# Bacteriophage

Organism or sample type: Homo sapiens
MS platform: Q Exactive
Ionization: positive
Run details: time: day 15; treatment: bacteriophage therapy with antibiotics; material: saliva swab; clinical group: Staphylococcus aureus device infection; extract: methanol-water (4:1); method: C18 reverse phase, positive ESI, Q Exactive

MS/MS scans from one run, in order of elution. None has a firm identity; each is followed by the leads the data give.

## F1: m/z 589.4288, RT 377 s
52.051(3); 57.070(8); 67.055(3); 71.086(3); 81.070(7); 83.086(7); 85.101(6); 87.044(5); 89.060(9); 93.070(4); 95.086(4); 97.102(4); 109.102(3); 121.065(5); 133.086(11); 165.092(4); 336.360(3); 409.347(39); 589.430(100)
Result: Likely formula C30H62O9 ([M+Na]+, ion C30H62NaO9+). Class: Organooxygen compounds. This ion alone may not settle the call. Confidence 0.92.
Peaks: 57.070 C4H9+; 67.055 C5H7+; 71.086 C5H11+; 81.070 C6H9+; 83.086 C6H11+; 85.101 C6H13+; 87.044 C4H7O2+; 89.060 C4H9O2+; 93.070 C7H9+; 95.086 C7H11+; 97.102 C7H13+; 109.102 C8H13+; 121.065 C8H9O+; 133.086 C6H13O3+; 165.092 C10H13O2+; 589.430 precursor

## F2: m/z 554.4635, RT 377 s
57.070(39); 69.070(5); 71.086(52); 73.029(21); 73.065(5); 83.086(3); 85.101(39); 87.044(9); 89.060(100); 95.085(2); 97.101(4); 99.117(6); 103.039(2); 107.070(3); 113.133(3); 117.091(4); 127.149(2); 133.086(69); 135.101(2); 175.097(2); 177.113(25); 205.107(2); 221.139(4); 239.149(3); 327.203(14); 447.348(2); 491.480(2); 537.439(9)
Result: [M+NH4]+ of C29H60O8; a weak lead is CCCCCCCCCCCCCCCOCCOCCOCCOCCOCCOCCOCCO or something close to it. Class: Organooxygen compounds. Confidence 0.64.
Candidates for C29H60O8 [M+NH4]+, with the chance of each: CCCCCCCCCCCCCCCOCCOCCOCCOCCOCCOCCOCCO (0.64); none of these (0.36)
Peaks: 57.070 C4H9+; 69.070 C5H9+; 71.086 C5H11+; 73.029 C3H5O2+; 73.065 C4H9O+; 85.101 C6H13+; 87.044 C4H7O2+; 99.117 C7H15+; 327.203 C14H31O8+

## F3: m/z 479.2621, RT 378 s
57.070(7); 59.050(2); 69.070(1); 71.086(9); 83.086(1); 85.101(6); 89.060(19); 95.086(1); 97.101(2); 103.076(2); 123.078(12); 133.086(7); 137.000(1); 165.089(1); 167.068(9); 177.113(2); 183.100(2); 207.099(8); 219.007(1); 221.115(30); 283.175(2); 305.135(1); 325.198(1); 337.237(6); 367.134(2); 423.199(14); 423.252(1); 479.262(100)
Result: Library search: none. Ranked ion formulas (unconfirmed): C24H40NaO8+ (score 0.30, explains 97%). Precursor loses C4H8 to 423.199. Fragments with one fitting formula: 133.086 C6H13O3+, 103.076 C5H11O2+, 97.101 C7H13+, 89.060 C4H9O2+, 85.101 C6H13+, 71.086 C5H11+, 59.050 C3H7O+, 57.070 C4H9+. Commonly read as 133.086 (polyethylene glycol unit), 89.060 (polyethylene glycol unit), though other structures fit.

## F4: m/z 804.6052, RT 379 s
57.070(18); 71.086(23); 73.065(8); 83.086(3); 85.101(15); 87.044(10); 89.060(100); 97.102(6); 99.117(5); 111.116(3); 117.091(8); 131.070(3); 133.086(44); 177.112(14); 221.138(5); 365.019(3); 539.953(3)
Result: [M+NH4]+ of C40H82O14; a weak lead is CCCCCCCCCCCCCCOCCOCCOCCOCCOCCOCCOCCOCCOCCOCCOCCOCCOCCO or something close to it. Class: Organooxygen compounds. Confidence 0.52.
Candidates for C40H82O14 [M+NH4]+, with the chance of each: CCCCCCCCCCCCCCOCCOCCOCCOCCOCCOCCOCCOCCOCCOCCOCCOCCOCCO (0.52); none of these (0.48)
Peaks: 57.070 C4H9+; 71.086 C5H11+; 73.065 C4H9O+; 85.101 C6H13+; 87.044 C4H7O2+; 89.060 C4H9O2+; 97.102 C7H13+; 99.117 C7H15+; 117.091 C6H13O2+; 133.086 C6H13O3+; 177.112 C8H17O4+; 221.138 C10H21O5+

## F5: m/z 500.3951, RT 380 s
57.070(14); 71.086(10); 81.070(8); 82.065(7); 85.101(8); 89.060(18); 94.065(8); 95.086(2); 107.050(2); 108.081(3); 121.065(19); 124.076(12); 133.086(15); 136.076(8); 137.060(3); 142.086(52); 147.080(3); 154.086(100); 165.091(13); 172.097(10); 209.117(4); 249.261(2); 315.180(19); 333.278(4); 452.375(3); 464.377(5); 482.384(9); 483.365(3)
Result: Tentative composition C28H54NO6+. This scan alone may not settle the call. Confidence 0.87.
Peaks: 57.070 C4H9+; 71.086 C5H11+; 81.070 C6H9+; 85.101 C6H13+; 121.065 C8H9O+; 154.086 C8H12NO2+; 165.091 C10H13O2+; 172.097 C8H14NO3+; 209.117 C12H17O3+; 315.180 C16H27O6+; 482.384 C28H52NO5+ (loss of H2O)

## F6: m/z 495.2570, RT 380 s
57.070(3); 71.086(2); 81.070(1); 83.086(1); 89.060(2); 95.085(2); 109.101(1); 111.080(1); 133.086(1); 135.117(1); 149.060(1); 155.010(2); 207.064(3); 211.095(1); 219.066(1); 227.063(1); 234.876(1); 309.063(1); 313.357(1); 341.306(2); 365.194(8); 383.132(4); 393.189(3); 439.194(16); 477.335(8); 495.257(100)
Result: Likely formula C24H40O9 ([M+Na]+, ion C24H40NaO9+). This ion alone may not settle the call. Confidence 0.77.
Peaks: 57.070 C4H9+; 71.086 C5H11+; 81.070 C6H9+; 83.086 C6H11+; 89.060 C4H9O2+; 95.085 C7H11+; 109.101 C8H13+; 111.080 C7H11O+; 133.086 C6H13O3+; 135.117 C10H15+; 149.060 C9H9O2+; 207.064 C9H12NaO4+; 211.095 C9H16NaO4+; 219.066 C12H11O4+; 365.194 C18H30NaO6+; 383.132 C16H24NaO9+; 393.189 C19H30NaO7+; 439.194 C20H32NaO9+ (loss of C4H8); 495.257 precursor

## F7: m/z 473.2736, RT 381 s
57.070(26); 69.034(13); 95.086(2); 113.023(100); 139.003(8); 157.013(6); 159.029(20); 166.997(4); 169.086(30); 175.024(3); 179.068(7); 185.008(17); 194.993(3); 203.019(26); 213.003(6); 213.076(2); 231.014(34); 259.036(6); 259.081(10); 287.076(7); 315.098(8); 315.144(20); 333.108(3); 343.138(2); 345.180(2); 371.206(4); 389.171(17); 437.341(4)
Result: Likely formula C24H40O9 ([M+H]+, ion C24H41O9+). Class: Carboxylic acids and derivatives. Confidence 0.81.
Candidates for C24H40O9 [M+H]+, with the chance of each: tetrabutyl oxolane-2,3,4,5-tetracarboxylate, CCCCOC(=O)C1OC(C(=O)OCCCC)C(C(=O)OCCCC)C1C(=O)OCCCC (0.15); tetrakis(2-methylpropyl) oxolane-2,3,4,5-tetracarboxylate, CC(C)COC(=O)C1OC(C(=O)OCC(C)C)C(C(=O)OCC(C)C)C1C(=O)OCC(C)C (0.13); none of these (0.72)
Peaks: 57.070 C4H9+; 69.034 C4H5O+; 113.023 C5H5O3+; 157.013 C6H5O5+; 159.029 C6H7O5+; 169.086 C9H13O3+; 185.008 C7H5O6+; 203.019 C7H7O7+; 213.003 C8H5O7+; 231.014 C8H7O8+; 259.081 C11H15O7+; 287.076 C12H15O8+; 315.144 C15H23O7+

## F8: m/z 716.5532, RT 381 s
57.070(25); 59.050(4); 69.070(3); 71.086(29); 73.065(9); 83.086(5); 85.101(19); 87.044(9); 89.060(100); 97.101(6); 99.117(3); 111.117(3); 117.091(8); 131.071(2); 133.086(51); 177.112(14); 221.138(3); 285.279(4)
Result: [M+NH4]+ of C36H74O12; a weak lead is CCCCCCCCCCCCCCOCCOCCOCCOCCOCCOCCOCCOCCOCCOCCOCCO or something close to it. Class: Organooxygen compounds. Confidence 0.56.
Candidates for C36H74O12 [M+NH4]+, with the chance of each: CCCCCCCCCCCCCCOCCOCCOCCOCCOCCOCCOCCOCCOCCOCCOCCO (0.56); none of these (0.44)
Peaks: 57.070 C4H9+; 59.050 C3H7O+; 71.086 C5H11+; 73.065 C4H9O+; 83.086 C6H11+; 85.101 C6H13+; 87.044 C4H7O2+; 89.060 C4H9O2+; 97.101 C7H13+; 117.091 C6H13O2+; 133.086 C6H13O3+; 177.112 C8H17O4+; 285.279 C18H37O2+

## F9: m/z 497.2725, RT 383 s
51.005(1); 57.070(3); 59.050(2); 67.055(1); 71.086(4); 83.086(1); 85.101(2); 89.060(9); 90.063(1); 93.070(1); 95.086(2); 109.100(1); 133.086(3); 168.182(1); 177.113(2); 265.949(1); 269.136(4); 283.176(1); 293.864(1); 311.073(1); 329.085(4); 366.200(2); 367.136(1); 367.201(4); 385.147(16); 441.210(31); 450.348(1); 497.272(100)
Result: Tentative composition C24H42NaO9+. Confidence 0.57.
Peaks: 57.070 C4H9+; 59.050 C3H7O+; 71.086 C5H11+; 85.101 C6H13+; 89.060 C4H9O2+; 95.086 C7H11+; 133.086 C6H13O3+; 177.113 C8H17O4+; 269.136 C12H22NaO5+; 283.176 C12H27O7+; 329.085 C12H18NaO9+; 367.136 C16H24NaO8+; 385.147 C16H26NaO9+; 441.210 C20H34NaO9+ (loss of C4H8); 497.272 precursor

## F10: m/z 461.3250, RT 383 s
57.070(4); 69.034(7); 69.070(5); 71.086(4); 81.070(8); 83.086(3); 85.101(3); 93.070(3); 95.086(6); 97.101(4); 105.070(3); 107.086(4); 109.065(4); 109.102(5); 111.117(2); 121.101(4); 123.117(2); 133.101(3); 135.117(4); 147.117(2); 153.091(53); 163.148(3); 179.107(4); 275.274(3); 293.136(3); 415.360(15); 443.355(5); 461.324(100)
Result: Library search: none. Ranked ion formulas (unconfirmed): C28H45O5+ (score 0.28, explains 87%). Fragments with one fitting formula: 135.117 C10H15+, 133.101 C10H13+, 121.101 C9H13+, 109.102 C8H13+, 109.065 C7H9O+, 107.086 C8H11+, 105.070 C8H9+, 97.101 C7H13+, 95.086 C7H11+, 93.070 C7H9+, 85.101 C6H13+, 83.086 C6H11+, 81.070 C6H9+, 71.086 C5H11+, 69.070 C5H9+, 69.034 C4H5O+, 57.070 C4H9+.

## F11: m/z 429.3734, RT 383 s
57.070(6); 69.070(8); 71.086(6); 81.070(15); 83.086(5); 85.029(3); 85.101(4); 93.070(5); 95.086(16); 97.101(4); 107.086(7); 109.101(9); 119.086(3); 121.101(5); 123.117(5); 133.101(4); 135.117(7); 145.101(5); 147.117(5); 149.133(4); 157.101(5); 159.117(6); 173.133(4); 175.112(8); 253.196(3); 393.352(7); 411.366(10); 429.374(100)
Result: [M+H]+ of C29H48O2; a weak lead is CCC(CCC(C)C1CCC2C3C(=O)C=C4CC(O)CCC4(C)C3CCC12C)C(C)C or something close to it. Class: Steroids and steroid derivatives. Confidence 0.51.
Candidates for C29H48O2 [M+H]+, with the chance of each: CCC(CCC(C)C1CCC2C3C(=O)C=C4CC(O)CCC4(C)C3CCC12C)C(C)C (0.28); Stigmastane-3,6-dione, CCC(CCC(C)C1CCC2C3CC(=O)C4CC(=O)CCC4(C)C3CCC12C)C(C)C (0.08); CCC(CCC(C)C1CCC2C3C(C=O)=C4CC(O)CCC4(C)C3CCC12C)C(C)C (0.04); CCC(CCC(C)C1CCC2C3C(=O)C(=O)C4CCCCC4(C)C3CCC12C)C(C)C (0.03); none of these (0.57)
Peaks: 57.070 C4H9+; 69.070 C5H9+; 71.086 C5H11+; 81.070 C6H9+; 83.086 C6H11+; 85.029 C4H5O2+; 85.101 C6H13+; 93.070 C7H9+; 95.086 C7H11+; 97.101 C7H13+; 107.086 C8H11+; 109.101 C8H13+; 119.086 C9H11+; 121.101 C9H13+; 123.117 C9H15+; 133.101 C10H13+; 135.117 C10H15+; 145.101 C11H13+; 147.117 C11H15+; 149.133 C11H17+; 157.101 C12H13+; 159.117 C12H15+; 173.133 C13H17+; 175.112 C12H15O+; 393.352 C29H45+ (loss of 2 H2O); 429.374 precursor

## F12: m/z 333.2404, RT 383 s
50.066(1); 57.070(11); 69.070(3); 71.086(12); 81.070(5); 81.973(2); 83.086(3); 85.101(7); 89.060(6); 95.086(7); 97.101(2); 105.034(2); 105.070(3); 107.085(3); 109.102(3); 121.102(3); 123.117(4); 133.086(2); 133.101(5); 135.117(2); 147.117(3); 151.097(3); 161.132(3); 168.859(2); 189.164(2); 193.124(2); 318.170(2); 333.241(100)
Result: Tentatively the lipid FA 18:2;O methyl ester (C19H34O3, [M+Na]+). This ion alone may not settle the call. Confidence 0.62.
Peaks: 57.070 C4H9+; 69.070 C5H9+; 71.086 C5H11+; 81.070 C6H9+; 83.086 C6H11+; 85.101 C6H13+; 95.086 C7H11+; 97.101 C7H13+; 105.034 C7H5O+; 105.070 C8H9+; 107.085 C8H11+; 109.102 C8H13+; 121.102 C9H13+; 123.117 C9H15+; 133.101 C10H13+; 135.117 C10H15+; 147.117 C11H15+; 161.132 C12H17+; 189.164 C14H21+; 333.241 precursor

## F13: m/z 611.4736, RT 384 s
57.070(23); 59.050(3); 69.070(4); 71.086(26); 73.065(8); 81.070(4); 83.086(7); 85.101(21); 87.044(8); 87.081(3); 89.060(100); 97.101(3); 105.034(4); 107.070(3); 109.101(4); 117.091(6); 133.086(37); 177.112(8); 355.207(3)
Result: [M+H]+ of C32H66O10; a weak lead is CCCCCCCCCCCCCCOCCOCCOCCOCCOCCOCCOCCOCCOCCO or something close to it. Class: Organooxygen compounds. Confidence 0.56.
Candidates for C32H66O10 [M+H]+, with the chance of each: CCCCCCCCCCCCCCOCCOCCOCCOCCOCCOCCOCCOCCOCCO (0.56); none of these (0.44)
Peaks: 57.070 C4H9+; 69.070 C5H9+; 71.086 C5H11+; 73.065 C4H9O+; 83.086 C6H11+; 85.101 C6H13+; 87.044 C4H7O2+; 89.060 C4H9O2+; 117.091 C6H13O2+; 133.086 C6H13O3+; 177.112 C8H17O4+

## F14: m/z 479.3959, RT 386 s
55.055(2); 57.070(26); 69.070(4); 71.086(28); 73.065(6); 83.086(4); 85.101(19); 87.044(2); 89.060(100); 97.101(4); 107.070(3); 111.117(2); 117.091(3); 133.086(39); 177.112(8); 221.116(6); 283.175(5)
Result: [M+H]+ of C26H54O7; a weak lead is 3,6,9,12,15,18-Hexaoxadotriacontan-1-ol, CCCCCCCCCCCCCCOCCOCCOCCOCCOCCOCCO or something close to it. Class: Organooxygen compounds. Confidence 0.67.
Candidates for C26H54O7 [M+H]+, with the chance of each: 3,6,9,12,15,18-Hexaoxadotriacontan-1-ol, CCCCCCCCCCCCCCOCCOCCOCCOCCOCCOCCO (0.67); none of these (0.33)
Peaks: 57.070 C4H9+; 71.086 C5H11+; 73.065 C4H9O+; 83.086 C6H11+; 85.101 C6H13+; 97.101 C7H13+; 283.175 C12H27O7+

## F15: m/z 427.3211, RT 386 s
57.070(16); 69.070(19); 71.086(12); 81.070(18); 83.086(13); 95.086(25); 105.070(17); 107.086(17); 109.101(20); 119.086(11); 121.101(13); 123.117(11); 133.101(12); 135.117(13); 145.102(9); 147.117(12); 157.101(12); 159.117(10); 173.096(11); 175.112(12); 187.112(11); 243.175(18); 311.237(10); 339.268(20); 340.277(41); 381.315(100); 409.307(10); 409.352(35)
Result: Tentative composition C28H43O3+. Confidence 0.83.
Peaks: 57.070 C4H9+; 69.070 C5H9+; 71.086 C5H11+; 81.070 C6H9+; 83.086 C6H11+; 95.086 C7H11+; 105.070 C8H9+; 107.086 C8H11+; 109.101 C8H13+; 119.086 C9H11+; 121.101 C9H13+; 123.117 C9H15+; 133.101 C10H13+; 135.117 C10H15+; 145.102 C11H13+; 147.117 C11H15+; 157.101 C12H13+; 159.117 C12H15+; 173.096 C12H13O+; 175.112 C12H15O+; 187.112 C13H15O+; 243.175 C17H23O+; 311.237 C22H31O+; 339.268 C24H35O+ (loss of C4H8O2); 340.277 C24H36O+•; 381.315 C27H41O+ (loss of CH2O2)
